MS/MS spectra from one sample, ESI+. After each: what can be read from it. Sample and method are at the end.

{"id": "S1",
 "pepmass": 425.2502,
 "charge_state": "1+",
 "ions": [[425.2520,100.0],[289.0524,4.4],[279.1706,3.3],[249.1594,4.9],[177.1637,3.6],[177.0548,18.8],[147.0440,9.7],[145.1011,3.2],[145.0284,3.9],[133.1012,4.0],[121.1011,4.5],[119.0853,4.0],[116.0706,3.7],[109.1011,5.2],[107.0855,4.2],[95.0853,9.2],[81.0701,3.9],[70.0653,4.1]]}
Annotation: Fragments with one fitting formula: 145.1011 C11H13+, 133.1012 C10H13+, 121.1011 C9H13+, 119.0853 C9H11+, 116.0706 C5H10NO2+, 109.1011 C8H13+, 107.0855 C8H11+, 95.0853 C7H11+, 81.0701 C6H9+, 70.0653 C4H8N+. Often a marker: 70.0653 (proline immonium); isomers are possible. Formula: undetermined. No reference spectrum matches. RT 238 s.

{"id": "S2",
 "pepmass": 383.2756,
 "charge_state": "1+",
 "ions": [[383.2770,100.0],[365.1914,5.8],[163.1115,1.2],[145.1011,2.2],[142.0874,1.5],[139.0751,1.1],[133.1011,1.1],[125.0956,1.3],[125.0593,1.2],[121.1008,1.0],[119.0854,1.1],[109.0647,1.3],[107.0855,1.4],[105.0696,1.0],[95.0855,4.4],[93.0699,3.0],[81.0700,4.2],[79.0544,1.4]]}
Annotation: Fragments with one fitting formula: 163.1115 C11H15O+, 145.1011 C11H13+, 133.1011 C10H13+, 125.0956 C8H13O+, 125.0593 C7H9O2+, 121.1008 C9H13+, 119.0854 C9H11+, 109.0647 C7H9O+, 107.0855 C8H11+, 105.0696 C8H9+, 95.0855 C7H11+, 93.0699 C7H9+, 81.0700 C6H9+, 79.0544 C6H7+. Formula: undetermined. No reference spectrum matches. RT 239 s.

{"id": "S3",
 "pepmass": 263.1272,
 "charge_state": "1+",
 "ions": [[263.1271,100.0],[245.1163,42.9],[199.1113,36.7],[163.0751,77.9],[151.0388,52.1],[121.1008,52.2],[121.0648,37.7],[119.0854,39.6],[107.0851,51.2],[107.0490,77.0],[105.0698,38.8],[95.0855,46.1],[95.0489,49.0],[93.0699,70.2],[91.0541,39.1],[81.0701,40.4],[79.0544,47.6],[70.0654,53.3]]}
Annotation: Mass differences fit H2O to 245.1163, CH2O2 + H2O to 199.1113. Fragments with one fitting formula: 121.1008 C9H13+, 121.0648 C8H9O+, 119.0854 C9H11+, 107.0851 C8H11+, 107.0490 C7H7O+, 105.0698 C8H9+, 95.0855 C7H11+, 95.0489 C6H7O+, 93.0699 C7H9+, 91.0541 C7H7+, 81.0701 C6H9+, 79.0544 C6H7+, 70.0654 C4H8N+. Often a marker: 91.0541 (benzyl or tropylium), 70.0654 (proline immonium); isomers are possible. Formula: undetermined. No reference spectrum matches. RT 239 s.

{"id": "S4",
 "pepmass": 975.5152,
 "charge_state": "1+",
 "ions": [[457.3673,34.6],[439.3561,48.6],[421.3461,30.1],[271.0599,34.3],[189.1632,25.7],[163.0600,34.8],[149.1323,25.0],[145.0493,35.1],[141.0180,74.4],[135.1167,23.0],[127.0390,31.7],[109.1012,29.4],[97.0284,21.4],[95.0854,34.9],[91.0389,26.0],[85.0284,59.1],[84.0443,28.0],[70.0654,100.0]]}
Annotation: Fragments with one fitting formula: 163.0600 C6H11O5+, 149.1323 C11H17+, 135.1167 C10H15+, 127.0390 C6H7O3+, 109.1012 C8H13+, 97.0284 C5H5O2+, 95.0854 C7H11+, 91.0389 C3H7O3+, 85.0284 C4H5O2+, 84.0443 C4H6NO+, 70.0654 C4H8N+. Often a marker: 163.0600 (hexose oxonium), 84.0443 (glutamate or glutamine fragment), 70.0654 (proline immonium); isomers are possible. Formula: undetermined. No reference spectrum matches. RT 240 s.

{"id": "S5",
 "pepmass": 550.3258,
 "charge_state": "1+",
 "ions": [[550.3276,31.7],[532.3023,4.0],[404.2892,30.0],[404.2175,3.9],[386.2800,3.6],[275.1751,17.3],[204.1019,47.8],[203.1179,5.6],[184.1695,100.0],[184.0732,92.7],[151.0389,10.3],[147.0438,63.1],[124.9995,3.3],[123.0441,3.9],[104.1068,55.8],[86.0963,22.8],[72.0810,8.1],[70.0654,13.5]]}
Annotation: Fragments with one fitting formula: 104.1068 C5H14NO+, 86.0963 C5H12N+, 72.0810 C4H10N+, 70.0654 C4H8N+. Often a marker: 104.1068 (choline); isomers are possible. Formula: undetermined. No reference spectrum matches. RT 240 s.

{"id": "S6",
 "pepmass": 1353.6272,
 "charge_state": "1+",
 "ions": [[439.3564,9.3,"C30H47O2+"],[421.3470,9.5,"C30H45O+"],[247.0809,13.1,"C10H15O7+"],[189.1636,5.8,"C14H21+"],[187.0600,29.9,"C8H11O5+"],[169.0495,26.0,"C8H9O4+"],[163.0600,6.2,"C6H11O5+"],[145.0492,9.6,"C6H9O4+"],[141.0181,17.5,"C6H5O4+"],[139.0390,7.2,"C7H7O3+"],[127.0389,48.4,"C6H7O3+"],[109.0284,100.0,"C6H5O2+"],[97.0284,21.7,"C5H5O2+"],[95.0857,6.2,"C7H11+"],[91.0389,7.9,"C3H7O3+"],[85.0284,13.8,"C4H5O2+"],[81.0336,10.6,"C5H5O+"],[69.0339,7.3,"C4H5O+"]]}
Annotation: Best ion formula, uncertain: C63H101O31+. Estimated probability 0.78. RT 241 s.

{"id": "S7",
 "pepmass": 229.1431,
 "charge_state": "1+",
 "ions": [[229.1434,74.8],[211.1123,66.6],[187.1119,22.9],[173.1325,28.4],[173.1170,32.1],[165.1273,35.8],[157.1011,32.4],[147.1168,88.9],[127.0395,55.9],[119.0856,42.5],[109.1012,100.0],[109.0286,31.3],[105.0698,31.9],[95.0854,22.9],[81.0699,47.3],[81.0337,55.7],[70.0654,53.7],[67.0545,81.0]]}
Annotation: Mass differences fit CH2O2 + H2O to 165.1273. Fragments with one fitting formula: 173.1170 C9H17O3+, 165.1273 C11H17O+, 127.0395 C6H7O3+, 109.1012 C8H13+, 95.0854 C7H11+, 81.0699 C6H9+, 81.0337 C5H5O+, 70.0654 C4H8N+, 67.0545 C5H7+. Often a marker: 70.0654 (proline immonium); isomers are possible. Formula: undetermined. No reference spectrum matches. RT 243 s.

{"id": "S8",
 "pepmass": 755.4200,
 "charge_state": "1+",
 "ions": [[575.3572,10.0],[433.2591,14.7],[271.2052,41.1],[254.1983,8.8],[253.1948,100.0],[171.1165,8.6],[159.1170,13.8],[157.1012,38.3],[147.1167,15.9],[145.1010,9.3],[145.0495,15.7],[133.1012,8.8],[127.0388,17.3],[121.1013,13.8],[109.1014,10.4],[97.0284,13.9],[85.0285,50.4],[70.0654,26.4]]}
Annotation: Fragments with one fitting formula: 171.1165 C13H15+, 159.1170 C12H15+, 157.1012 C12H13+, 147.1167 C11H15+, 145.1010 C11H13+, 145.0495 C6H9O4+, 133.1012 C10H13+, 127.0388 C6H7O3+, 121.1013 C9H13+, 109.1014 C8H13+, 97.0284 C5H5O2+, 85.0285 C4H5O2+, 70.0654 C4H8N+. Often a marker: 70.0654 (proline immonium); isomers are possible. Formula: undetermined. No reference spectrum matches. RT 243 s.

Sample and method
Source given for the study: C57BL/6N
Mass spectrometer: Q Exactive
Latitude and longitude as deposited: 42.06 N, 87.67 W
Material: control food
Method: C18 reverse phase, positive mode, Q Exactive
Time: surgery
Extract: methanol-water (1:1)
Study: ONR Primary - Stool
Repository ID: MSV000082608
